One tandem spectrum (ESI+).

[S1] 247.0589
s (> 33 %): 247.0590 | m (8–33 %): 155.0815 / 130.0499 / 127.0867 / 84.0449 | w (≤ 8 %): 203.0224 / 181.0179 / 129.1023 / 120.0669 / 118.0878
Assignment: Tentative composition C9H12KN4O2+. Another ion of the same compound would help confirm this. Elutes at 54 s.
Peaks: m/z 247.0590 precursor; m/z 203.0224 C8H8KN2O2+; m/z 127.0867 C6H11N2O+; m/z 84.0449 C4H6NO+

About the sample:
Organism: Homo sapiens
MS platform: Q Exactive
Study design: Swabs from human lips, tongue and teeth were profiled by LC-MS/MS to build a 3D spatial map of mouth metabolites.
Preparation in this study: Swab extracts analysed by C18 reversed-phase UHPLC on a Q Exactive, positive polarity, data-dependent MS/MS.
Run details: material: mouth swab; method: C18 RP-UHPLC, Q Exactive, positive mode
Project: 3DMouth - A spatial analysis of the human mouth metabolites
